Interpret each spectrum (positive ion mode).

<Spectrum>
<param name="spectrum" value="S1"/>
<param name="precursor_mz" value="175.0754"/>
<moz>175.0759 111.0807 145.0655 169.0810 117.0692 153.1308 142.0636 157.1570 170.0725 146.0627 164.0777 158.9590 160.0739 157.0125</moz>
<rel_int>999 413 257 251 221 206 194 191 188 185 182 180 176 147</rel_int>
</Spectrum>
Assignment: Best ion formula, uncertain: C11H11O2+. The call may need more than this one scan. Much of the strong signal is not assigned to this ion. Observed at 318 s.

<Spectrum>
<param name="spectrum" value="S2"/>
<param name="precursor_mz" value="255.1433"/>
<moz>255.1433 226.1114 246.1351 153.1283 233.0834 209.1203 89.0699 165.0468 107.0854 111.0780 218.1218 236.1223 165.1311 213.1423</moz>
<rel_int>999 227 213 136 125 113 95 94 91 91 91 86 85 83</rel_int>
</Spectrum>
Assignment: By mass alone: 153.1283 C10H17O+, 107.0854 C8H11+, 89.0699 C3H9N2O+. Observed at 320 s.

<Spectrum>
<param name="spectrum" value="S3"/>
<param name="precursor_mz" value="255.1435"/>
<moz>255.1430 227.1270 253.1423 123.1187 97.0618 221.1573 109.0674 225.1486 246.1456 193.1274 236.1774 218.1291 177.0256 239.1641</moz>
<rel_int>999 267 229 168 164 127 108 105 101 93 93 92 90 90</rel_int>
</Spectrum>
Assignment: No annotation. Observed at 326 s.

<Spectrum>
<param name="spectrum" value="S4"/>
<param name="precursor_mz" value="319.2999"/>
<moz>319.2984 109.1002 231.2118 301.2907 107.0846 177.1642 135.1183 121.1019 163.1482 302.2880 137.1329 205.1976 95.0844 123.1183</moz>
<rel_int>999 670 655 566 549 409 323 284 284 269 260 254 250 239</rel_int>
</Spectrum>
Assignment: Best ion formula, uncertain: C22H39O+. Observed at 329 s.
Annotated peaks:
95.0844: C7H11+
107.0846: C8H11+
109.1002: C8H13+
121.1019: C9H13+
137.1329: C10H17+
163.1482: C12H19+
177.1642: C13H21+
231.2118: C17H27+
301.2907: C22H37+
319.2984: C22H39O+ precursor

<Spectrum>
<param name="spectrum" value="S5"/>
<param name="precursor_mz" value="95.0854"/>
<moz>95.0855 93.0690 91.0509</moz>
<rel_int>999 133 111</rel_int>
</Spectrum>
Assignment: Ion formula C7H11+; adduct and structure open. Observed at 330 s.

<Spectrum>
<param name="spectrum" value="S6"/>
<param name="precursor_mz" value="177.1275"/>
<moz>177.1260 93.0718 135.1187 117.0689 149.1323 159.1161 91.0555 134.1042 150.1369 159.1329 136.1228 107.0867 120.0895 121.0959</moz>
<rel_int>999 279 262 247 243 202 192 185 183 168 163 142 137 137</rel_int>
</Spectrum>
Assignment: Ion formula C12H17O+; adduct and structure open. Observed at 332 s.

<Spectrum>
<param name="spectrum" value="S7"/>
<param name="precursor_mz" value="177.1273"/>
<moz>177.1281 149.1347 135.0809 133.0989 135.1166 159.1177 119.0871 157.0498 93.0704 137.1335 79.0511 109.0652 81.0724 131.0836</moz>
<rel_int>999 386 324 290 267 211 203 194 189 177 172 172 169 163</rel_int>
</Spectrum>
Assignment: Ion formula C12H17O+; adduct and structure open. Observed at 333 s.

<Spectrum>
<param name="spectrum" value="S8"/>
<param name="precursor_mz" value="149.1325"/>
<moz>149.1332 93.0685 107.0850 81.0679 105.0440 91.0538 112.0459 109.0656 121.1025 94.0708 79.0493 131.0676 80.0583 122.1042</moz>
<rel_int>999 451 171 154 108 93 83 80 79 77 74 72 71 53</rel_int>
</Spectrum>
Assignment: Ion formula C11H17+; adduct and structure open. A better scan would help confirm this. Observed at 334 s.

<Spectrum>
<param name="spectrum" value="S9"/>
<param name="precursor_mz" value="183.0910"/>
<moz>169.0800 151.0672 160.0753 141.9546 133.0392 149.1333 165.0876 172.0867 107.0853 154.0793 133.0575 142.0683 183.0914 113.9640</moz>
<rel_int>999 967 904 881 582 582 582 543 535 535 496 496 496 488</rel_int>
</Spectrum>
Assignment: By mass alone: 107.0853 C8H11+. Observed at 335 s.

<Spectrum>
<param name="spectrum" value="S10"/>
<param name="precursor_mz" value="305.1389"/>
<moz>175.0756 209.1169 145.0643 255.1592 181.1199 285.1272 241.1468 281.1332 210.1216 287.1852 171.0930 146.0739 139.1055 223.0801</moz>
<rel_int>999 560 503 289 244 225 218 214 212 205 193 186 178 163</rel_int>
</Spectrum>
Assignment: Best ion formula, uncertain: C17H21O5+. Much of the strong signal is not assigned to this ion. Observed at 337 s.

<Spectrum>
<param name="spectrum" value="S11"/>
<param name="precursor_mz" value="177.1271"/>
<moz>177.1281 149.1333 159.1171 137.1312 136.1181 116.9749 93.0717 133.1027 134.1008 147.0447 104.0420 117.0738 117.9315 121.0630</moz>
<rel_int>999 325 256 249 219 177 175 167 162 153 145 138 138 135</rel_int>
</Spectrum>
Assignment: C12H17O+; most likely C12H16O as [M+H]+. No structure assigned. Much of the strong signal is not assigned to this ion. Observed at 338 s.

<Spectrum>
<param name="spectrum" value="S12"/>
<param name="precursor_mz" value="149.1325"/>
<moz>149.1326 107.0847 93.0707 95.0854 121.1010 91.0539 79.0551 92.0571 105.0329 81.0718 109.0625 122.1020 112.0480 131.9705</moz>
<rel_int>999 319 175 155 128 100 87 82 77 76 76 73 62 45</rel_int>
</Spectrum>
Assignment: Ion formula C11H17+; adduct and structure open. A better scan would help confirm this. Observed at 339 s.
Annotated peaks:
79.0551: C6H7+
91.0539: C7H7+
93.0707: C7H9+
95.0854: C7H11+
107.0847: C8H11+
121.1010: C9H13+
149.1326: C11H17+ precursor

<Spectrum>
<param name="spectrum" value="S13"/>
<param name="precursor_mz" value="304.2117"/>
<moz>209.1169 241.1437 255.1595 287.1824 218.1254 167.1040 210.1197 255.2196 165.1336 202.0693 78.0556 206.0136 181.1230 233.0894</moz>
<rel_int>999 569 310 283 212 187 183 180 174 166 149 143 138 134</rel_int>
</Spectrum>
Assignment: Best ion formula, uncertain: C15H30NO5+. Observed at 340 s.

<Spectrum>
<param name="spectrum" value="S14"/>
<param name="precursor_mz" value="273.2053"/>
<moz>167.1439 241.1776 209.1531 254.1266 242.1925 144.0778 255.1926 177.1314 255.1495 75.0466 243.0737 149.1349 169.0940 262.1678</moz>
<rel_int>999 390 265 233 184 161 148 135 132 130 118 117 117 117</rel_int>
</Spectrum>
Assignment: Best ion formula, uncertain: C15H29O4+. Observed at 342 s.
Annotated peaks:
167.1439: C11H19O+
209.1531: C13H21O2+
241.1776: C14H25O3+
Ranked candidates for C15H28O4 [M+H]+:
methyl 2-(3,3-dimethoxy-2-pentylcyclopentyl)acetate, CCCCCC1C(CC(=O)OC)CCC1(OC)OC: 0.38
12-O-ethyl 1-O-methyl dodecanedioate, CCOC(=O)CCCCCCCCCCC(=O)OC: 0.07
methyl 2-(3,3-dimethoxy-4-pentylcyclopentyl)acetate, CCCCCC1CC(CC(=O)OC)CC1(OC)OC: 0.06
other: 0.49

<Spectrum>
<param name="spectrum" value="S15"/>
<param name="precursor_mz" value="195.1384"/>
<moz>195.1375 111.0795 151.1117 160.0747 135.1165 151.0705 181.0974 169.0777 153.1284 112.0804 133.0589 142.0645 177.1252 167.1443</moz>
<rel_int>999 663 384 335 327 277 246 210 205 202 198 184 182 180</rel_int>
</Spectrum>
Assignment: Ion formula C12H19O2+; adduct and structure open. Possibly formed in the source. Observed at 343 s.

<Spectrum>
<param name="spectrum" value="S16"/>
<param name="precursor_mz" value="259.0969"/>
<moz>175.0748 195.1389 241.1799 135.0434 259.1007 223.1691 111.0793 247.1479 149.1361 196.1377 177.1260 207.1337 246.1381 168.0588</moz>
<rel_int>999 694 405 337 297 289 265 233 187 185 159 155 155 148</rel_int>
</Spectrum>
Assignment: Best ion formula, uncertain: C15H15O4+. Much of the strong signal is not assigned to this ion. Observed at 344 s.

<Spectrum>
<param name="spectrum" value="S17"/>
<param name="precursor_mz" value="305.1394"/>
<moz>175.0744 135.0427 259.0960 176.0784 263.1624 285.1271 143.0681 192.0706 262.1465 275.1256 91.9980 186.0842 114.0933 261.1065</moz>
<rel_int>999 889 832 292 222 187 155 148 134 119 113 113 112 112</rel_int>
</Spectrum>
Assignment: Best ion formula, uncertain: C17H21O5+. Observed at 344 s.
Annotated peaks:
135.0427: C8H7O2+
175.0744: C11H11O2+
259.0960: C15H15O4+
275.1256: C16H19O4+

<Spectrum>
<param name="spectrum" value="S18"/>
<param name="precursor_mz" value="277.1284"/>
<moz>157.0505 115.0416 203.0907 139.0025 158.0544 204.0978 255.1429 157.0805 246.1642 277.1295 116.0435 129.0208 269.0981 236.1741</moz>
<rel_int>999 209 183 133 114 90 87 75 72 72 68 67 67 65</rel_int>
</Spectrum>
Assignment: Tentatively Triethyl citrate, CCOC(=O)CC(O)(CC(=O)OCC)C(=O)OCC (C12H20O7, [M+H]+). Likely class: Carboxylic acids and derivatives. Observed at 344 s.
Annotated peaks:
157.0505: C7H9O4+
203.0907: C9H15O5+
277.1295: C12H21O7+ precursor
Ranked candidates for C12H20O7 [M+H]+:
Triethyl citrate, CCOC(=O)CC(O)(CC(=O)OCC)C(=O)OCC: 0.62
other: 0.38

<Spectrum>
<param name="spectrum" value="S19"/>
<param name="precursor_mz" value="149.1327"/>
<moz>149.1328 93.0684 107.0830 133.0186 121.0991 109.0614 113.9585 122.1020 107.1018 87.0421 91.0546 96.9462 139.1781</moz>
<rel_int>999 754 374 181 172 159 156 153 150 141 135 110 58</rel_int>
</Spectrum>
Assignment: Ion formula C11H17+; adduct and structure open. Possibly formed in the source. Observed at 345 s.

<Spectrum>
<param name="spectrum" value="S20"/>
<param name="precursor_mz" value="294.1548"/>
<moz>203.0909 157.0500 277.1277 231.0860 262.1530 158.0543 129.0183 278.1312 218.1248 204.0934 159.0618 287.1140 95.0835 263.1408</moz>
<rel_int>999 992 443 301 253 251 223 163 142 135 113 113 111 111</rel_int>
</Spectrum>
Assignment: Tentatively Triethyl citrate, CCOC(=O)CC(O)(CC(=O)OCC)C(=O)OCC (C12H20O7, [M+NH4]+). Observed at 346 s.
Annotated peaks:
129.0183: C5H5O4+
157.0500: C7H9O4+
203.0909: C9H15O5+
231.0860: C10H15O6+
277.1277: C12H21O7+
Ranked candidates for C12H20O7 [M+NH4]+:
Triethyl citrate, CCOC(=O)CC(O)(CC(=O)OCC)C(=O)OCC: 0.56
triethyl 1-hydroxypropane-1,2,3-tricarboxylate, CCOC(=O)CC(C(=O)OCC)C(O)C(=O)OCC: 0.04
other: 0.40

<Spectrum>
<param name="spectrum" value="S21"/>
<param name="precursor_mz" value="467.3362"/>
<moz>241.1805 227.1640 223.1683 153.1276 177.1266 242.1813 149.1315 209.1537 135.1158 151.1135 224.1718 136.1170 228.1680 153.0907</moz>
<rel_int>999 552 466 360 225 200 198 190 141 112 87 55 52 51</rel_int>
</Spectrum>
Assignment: C27H47O6+; most likely C27H46O6 as [M+H]+. No structure assigned. Observed at 346 s.
Annotated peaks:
135.1158: C10H15+
149.1315: C11H17+
153.0907: C9H13O2+
153.1276: C10H17O+
177.1266: C12H17O+
209.1537: C13H21O2+
223.1683: C14H23O2+
227.1640: C13H23O3+
241.1805: C14H25O3+

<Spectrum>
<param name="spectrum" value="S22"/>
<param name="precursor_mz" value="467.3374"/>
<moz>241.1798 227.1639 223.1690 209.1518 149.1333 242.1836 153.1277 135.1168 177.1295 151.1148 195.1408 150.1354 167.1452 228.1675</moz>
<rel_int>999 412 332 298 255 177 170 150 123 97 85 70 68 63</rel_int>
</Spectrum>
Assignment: C27H47O6+; most likely C27H46O6 as [M+H]+. No structure assigned. Observed at 347 s.
Annotated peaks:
135.1168: C10H15+
149.1333: C11H17+
153.1277: C10H17O+
209.1518: C13H21O2+
223.1690: C14H23O2+
227.1639: C13H23O3+
241.1798: C14H25O3+

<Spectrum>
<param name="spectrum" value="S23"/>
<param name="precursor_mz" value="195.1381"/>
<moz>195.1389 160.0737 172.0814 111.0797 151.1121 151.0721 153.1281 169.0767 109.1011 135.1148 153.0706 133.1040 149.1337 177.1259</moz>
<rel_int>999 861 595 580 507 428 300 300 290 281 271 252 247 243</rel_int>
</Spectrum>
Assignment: Ion formula C12H19O2+; adduct and structure open. Possibly formed in the source. Much of the strong signal is not assigned to this ion. Observed at 347 s.

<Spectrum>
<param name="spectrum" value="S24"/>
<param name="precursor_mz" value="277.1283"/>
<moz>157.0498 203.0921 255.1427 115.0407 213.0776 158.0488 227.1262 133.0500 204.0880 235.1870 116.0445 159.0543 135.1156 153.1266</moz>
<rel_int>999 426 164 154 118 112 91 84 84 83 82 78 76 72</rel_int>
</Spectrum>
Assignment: Tentatively Triethyl citrate, CCOC(=O)CC(O)(CC(=O)OCC)C(=O)OCC (C12H20O7, [M+H]+). Observed at 347 s.
Annotated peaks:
133.0500: C5H9O4+
135.1156: C10H15+
153.1266: C10H17O+
157.0498: C7H9O4+
203.0921: C9H15O5+
Ranked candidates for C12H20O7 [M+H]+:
Triethyl citrate, CCOC(=O)CC(O)(CC(=O)OCC)C(=O)OCC: 0.62
other: 0.38

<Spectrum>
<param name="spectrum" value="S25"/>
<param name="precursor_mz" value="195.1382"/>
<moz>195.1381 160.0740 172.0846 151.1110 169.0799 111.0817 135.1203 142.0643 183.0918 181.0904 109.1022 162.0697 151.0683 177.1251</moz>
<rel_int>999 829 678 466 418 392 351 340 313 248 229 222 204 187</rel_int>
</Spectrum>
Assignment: Best ion formula, uncertain: C12H19O2+. Much of the strong signal is not assigned to this ion. Observed at 348 s.

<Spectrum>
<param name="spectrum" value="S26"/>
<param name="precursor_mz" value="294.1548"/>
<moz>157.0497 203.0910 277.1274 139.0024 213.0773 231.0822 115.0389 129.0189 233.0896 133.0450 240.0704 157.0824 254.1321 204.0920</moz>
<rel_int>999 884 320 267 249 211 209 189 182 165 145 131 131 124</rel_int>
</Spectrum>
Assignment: [M+NH4]+ of C12H20O7; a weak lead is Triethyl citrate, CCOC(=O)CC(O)(CC(=O)OCC)C(=O)OCC or something close to it. Observed at 348 s.
Annotated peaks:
115.0389: C5H7O3+
129.0189: C5H5O4+
157.0497: C7H9O4+
203.0910: C9H15O5+
213.0773: C10H13O5+
277.1274: C12H21O7+
Ranked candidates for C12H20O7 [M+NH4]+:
Triethyl citrate, CCOC(=O)CC(O)(CC(=O)OCC)C(=O)OCC: 0.21
CCOC(=O)C1OC(C)(OCC)OC1C(=O)OCC: 0.12
CCOC(=O)C(O)C1CCC(C(O)C(=O)OCC)O1: 0.08
triethyl 1-hydroxypropane-1,2,3-tricarboxylate, CCOC(=O)CC(C(=O)OCC)C(O)C(=O)OCC: 0.07
diethyl 3-hydroxy-3-(2-methoxyacetyl)pentanedioate, CCOC(=O)CC(O)(CC(=O)OCC)C(=O)COC: 0.05
other: 0.47

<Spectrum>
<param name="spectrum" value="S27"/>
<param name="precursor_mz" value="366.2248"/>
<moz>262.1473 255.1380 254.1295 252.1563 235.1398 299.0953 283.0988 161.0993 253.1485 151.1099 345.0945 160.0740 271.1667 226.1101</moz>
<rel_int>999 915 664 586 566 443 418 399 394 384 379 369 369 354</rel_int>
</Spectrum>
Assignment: Best ion formula, uncertain: C18H33NNaO5+. This ion alone may not settle the call. Much of the strong signal is not assigned to this ion. Observed at 349 s.

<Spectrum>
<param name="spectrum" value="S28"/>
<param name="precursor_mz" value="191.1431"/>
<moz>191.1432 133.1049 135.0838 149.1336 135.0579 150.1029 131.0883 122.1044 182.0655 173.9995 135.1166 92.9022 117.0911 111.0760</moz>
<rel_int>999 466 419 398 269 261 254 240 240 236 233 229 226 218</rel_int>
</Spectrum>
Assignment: Best ion formula, uncertain: C13H19O+. Possibly formed in the source. Much of the strong signal is not assigned to this ion. Observed at 349 s.

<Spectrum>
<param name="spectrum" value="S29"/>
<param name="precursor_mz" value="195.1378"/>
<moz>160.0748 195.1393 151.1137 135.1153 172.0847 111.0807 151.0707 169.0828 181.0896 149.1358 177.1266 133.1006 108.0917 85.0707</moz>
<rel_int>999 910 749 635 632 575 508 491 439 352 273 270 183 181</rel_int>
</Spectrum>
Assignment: Ion formula C12H19O2+; adduct and structure open. Possibly formed in the source. Much of the strong signal is not assigned to this ion. Observed at 350 s.

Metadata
Source given for the study: Homo sapiens
Mass spectrometer: maXis
Method: UPLC-Q-TOF maXis positive mode
Material: personal beauty product
Data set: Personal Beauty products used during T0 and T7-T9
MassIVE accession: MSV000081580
